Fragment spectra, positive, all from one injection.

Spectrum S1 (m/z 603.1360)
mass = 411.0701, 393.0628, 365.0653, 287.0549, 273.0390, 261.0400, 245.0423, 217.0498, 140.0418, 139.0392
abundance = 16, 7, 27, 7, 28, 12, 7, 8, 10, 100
C28H27O15+; most likely C28H26O15 as [M+H]+. No structure assigned. It comes off at 235 s.

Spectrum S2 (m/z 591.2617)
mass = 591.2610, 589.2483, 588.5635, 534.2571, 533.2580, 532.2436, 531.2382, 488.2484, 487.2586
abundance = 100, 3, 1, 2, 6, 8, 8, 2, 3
Candidate ion formulas, none certain: C30H38F3N4O3S+ (score 0.12, explains 83%). It comes off at 526 s.

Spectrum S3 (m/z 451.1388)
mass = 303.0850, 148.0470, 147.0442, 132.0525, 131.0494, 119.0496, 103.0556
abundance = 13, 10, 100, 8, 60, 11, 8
C25H23O8+; most likely C25H22O8 as [M+H]+. No structure assigned. It comes off at 308 s.

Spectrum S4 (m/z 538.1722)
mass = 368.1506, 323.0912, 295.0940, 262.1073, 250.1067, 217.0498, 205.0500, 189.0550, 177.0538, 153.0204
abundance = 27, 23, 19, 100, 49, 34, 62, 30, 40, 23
C28H28NO10+; most likely C28H27NO10 as [M+H]+. No structure assigned. Class: Flavonoids. It comes off at 256 s.
Candidates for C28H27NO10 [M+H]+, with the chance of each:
- CCN1C(=O)CCC1c1c(O)cc(O)c2c1OC(c1ccc(O)cc1)C(OC(=O)c1cc(O)c(O)c(O)c1)C2 (in silico): 0.14
- other: 0.86

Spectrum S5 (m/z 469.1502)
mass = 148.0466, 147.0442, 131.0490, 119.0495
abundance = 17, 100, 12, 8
Ion formula probably C25H25O9+. It comes off at 300 s.

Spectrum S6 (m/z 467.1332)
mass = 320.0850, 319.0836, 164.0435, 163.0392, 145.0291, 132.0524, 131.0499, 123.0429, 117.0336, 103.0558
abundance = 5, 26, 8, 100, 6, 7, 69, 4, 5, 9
Tentatively O=C(C=Cc1ccccc1)OC1CC(O)(C(=O)O)CC(OC(=O)C=Cc2ccc(O)c(O)c2)C1O or a related isomer (C25H24O10, [M+H-H2O]+). It comes off at 293 s.
Candidates, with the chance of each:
- O=C(C=Cc1ccccc1)OC1CC(O)(C(=O)O)CC(OC(=O)C=Cc2ccc(O)c(O)c2)C1O as [M+H-H2O]+: 0.36
- O=C(C=Cc1ccccc1)OC1CC(O)(C(=O)O)CC(O)C1OC(=O)C=Cc1ccc(O)c(O)c1 as [M+H-H2O]+ (in silico): 0.06
- O=C(C=Cc1ccc(O)c(O)c1)OC1C=C(C(=O)O)CC(OC(=O)C=Cc2ccccc2)C1O as [M+H]+ (in silico): 0.04
- O=C(C=Cc1ccccc1)OC1CC(C(=O)O)=CC(O)C1OC(=O)C=Cc1ccc(O)c(O)c1 as [M+H]+ (in silico): 0.03
- other: 0.51

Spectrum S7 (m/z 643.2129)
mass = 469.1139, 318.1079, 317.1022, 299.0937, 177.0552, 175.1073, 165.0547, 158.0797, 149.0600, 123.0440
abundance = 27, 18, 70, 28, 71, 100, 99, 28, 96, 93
Unknown. It comes off at 250 s.

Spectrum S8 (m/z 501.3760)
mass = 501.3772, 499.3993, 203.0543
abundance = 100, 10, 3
Ion formula probably C26H54NaO7+. Another ion of the same compound would help confirm this. It comes off at 512 s.

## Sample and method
Source given for the study: food metagenome
Mass spectrometer: maXis
Method: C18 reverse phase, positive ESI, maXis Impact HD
Extract: ethanol-water
Material: food
Dataset: GFOP - Food - Plate1-26;28
